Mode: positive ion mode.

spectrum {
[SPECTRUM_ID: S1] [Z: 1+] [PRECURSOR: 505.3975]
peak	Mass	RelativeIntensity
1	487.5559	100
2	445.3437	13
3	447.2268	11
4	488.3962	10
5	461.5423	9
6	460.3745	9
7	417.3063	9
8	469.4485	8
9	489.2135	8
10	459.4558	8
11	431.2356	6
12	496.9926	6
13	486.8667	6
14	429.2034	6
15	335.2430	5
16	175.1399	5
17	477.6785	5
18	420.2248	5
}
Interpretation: Best ion formula, uncertain: C30H53N2O4+. This scan alone may not settle the call. Much of the strong signal is not assigned to this ion. Elutes at 75.3 min.

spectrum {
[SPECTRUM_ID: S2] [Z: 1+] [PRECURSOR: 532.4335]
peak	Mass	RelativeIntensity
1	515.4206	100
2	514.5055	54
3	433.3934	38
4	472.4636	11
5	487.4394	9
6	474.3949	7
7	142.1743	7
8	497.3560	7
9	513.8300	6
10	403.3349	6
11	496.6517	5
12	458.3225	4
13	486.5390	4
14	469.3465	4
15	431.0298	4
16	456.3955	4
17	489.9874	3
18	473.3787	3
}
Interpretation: Best ion formula, uncertain: C33H58NO4+. This scan alone may not settle the call. Much of the strong signal is not assigned to this ion. Elutes at 75.3 min.

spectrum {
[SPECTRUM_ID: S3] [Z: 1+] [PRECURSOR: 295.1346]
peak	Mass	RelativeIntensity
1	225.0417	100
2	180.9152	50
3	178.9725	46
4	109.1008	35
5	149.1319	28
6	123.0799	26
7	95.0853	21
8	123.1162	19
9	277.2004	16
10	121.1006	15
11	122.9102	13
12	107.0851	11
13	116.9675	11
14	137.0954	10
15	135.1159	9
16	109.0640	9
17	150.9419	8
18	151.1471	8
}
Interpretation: By mass alone: 151.1471 C11H19+, 149.1319 C11H17+, 137.0954 C9H13O+, 135.1159 C10H15+, 123.1162 C9H15+, 123.0799 C8H11O+, 121.1006 C9H13+, 109.1008 C8H13+, 107.0851 C8H11+, 95.0853 C7H11+. No formula scored well. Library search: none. Elutes at 75.4 min.

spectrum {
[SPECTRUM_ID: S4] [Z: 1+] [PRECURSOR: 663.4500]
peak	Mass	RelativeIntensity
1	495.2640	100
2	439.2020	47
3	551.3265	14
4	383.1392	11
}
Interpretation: [M+H]+ of C42H63O4P; probably Tris(2,4-di-tert-butylphenyl)phosphate, CC(C)(C)c1ccc(OP(=O)(Oc2ccc(C(C)(C)C)cc2C(C)(C)C)Oc2ccc(C(C)(C)C)cc2C(C)(C)C)c(C(C)(C)C)c1 or a near isomer. Class: Organic phosphoric acids and derivatives. Elutes at 75.6 min.
Fragment ions: 551.3265 C34H48O4P+ (loss of C8H16); 495.2640 C30H40O4P+ (loss of C12H24); 439.2020 C26H32O4P+; 383.1392 C22H24O4P+
Possible structures for C42H63O4P [M+H]+ (probability): Tris(2,4-di-tert-butylphenyl)phosphate, CC(C)(C)c1ccc(OP(=O)(Oc2ccc(C(C)(C)C)cc2C(C)(C)C)Oc2ccc(C(C)(C)C)cc2C(C)(C)C)c(C(C)(C)C)c1 (0.43); tris(3,5-ditert-butylphenyl) phosphate, CC(C)(C)c1cc(OP(=O)(Oc2cc(C(C)(C)C)cc(C(C)(C)C)c2)Oc2cc(C(C)(C)C)cc(C(C)(C)C)c2)cc(C(C)(C)C)c1 (0.03); something else (0.54)

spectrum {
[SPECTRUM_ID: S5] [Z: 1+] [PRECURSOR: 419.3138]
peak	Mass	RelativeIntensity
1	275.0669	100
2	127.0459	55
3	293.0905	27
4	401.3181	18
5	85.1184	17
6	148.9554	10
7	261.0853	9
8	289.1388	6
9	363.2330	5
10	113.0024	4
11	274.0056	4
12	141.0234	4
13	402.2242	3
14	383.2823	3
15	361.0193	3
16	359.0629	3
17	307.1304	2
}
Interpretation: The ion is C26H43O4+. This scan alone may not settle the call. Much of the strong signal is not assigned to this ion. Elutes at 75.6 min.

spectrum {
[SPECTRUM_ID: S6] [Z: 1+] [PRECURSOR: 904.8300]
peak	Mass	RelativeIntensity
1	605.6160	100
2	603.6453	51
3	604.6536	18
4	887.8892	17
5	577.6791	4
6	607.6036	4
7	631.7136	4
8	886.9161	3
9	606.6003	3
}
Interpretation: The ion is C57H110NO6+. This scan alone may not settle the call. Elutes at 75.7 min.

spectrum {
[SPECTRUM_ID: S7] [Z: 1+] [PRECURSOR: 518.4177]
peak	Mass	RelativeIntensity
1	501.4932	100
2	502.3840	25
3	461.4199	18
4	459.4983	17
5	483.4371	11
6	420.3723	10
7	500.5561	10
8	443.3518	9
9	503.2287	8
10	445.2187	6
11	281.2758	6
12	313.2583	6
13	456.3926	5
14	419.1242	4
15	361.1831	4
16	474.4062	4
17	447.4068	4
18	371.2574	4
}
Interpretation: Best ion formula, uncertain: C32H56NO4+. This scan alone may not settle the call. Much of the strong signal is not assigned to this ion. Elutes at 75.8 min.

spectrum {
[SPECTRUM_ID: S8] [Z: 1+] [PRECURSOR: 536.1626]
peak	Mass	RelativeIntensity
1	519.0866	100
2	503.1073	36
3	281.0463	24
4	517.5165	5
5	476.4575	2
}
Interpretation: Reads as siloxane background ion. This scan alone may not settle the call. Elutes at 75.9 min.

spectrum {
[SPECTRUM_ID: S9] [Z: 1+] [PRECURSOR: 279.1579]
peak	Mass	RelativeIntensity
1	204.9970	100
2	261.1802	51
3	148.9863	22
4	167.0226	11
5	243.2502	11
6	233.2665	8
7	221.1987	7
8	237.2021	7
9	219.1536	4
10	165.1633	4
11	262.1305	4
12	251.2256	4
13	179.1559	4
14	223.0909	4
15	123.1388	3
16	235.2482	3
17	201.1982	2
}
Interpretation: The ion is C16H23O4+. This scan alone may not settle the call. Much of the strong signal is not assigned to this ion. Elutes at 76.0 min.

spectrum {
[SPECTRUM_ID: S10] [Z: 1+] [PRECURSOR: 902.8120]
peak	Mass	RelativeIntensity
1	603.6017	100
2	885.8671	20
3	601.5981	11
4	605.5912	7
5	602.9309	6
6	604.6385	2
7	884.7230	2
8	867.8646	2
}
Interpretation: The ion is C57H108NO6+. This scan alone may not settle the call. Elutes at 76.1 min.

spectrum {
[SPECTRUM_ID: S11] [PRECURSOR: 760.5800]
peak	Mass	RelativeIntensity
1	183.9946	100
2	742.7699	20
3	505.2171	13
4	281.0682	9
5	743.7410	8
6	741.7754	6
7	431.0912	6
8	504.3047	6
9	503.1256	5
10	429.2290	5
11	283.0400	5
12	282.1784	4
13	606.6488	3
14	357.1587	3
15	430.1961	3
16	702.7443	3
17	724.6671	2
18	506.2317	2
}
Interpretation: A weak lead: PC 34:1, C42H82NO8P, [M+H]+. Elutes at 76.1 min.
Fragment ions: 504.3047 C25H47NO7P+

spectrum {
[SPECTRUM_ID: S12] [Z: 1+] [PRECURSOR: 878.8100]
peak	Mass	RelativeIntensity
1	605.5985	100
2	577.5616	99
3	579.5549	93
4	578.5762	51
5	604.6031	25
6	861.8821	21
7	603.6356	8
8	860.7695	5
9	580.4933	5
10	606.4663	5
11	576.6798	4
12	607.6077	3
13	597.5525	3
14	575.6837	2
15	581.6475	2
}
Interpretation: The ion is C55H108NO6+. This scan alone may not settle the call. Elutes at 76.1 min.

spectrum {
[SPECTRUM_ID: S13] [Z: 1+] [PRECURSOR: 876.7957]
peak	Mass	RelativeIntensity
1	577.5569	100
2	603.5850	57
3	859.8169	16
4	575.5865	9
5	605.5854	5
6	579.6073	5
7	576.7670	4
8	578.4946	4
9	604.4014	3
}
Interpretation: The ion is C55H106NO6+. This scan alone may not settle the call. Elutes at 76.2 min.

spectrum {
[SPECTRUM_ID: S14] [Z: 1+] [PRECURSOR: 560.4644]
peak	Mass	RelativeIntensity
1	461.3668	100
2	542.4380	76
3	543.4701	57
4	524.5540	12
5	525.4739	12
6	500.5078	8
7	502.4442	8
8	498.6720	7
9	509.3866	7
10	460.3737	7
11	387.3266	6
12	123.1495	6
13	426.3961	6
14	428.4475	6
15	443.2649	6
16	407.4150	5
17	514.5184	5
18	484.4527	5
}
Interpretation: The ion is C35H62NO4+. This scan alone may not settle the call. Elutes at 76.2 min.

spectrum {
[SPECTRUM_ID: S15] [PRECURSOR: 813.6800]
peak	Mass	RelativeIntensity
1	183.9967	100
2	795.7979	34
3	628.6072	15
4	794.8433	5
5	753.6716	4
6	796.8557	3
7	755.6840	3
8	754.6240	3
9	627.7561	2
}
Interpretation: Best ion formula, uncertain: C47H94N2O6P+. This scan alone may not settle the call. Much of the strong signal is not assigned to this ion. Elutes at 76.3 min.

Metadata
Species: Mus musculus
Instrument: LTQ Orbitrap Velos
Time: 4 days
Material: lung
Method: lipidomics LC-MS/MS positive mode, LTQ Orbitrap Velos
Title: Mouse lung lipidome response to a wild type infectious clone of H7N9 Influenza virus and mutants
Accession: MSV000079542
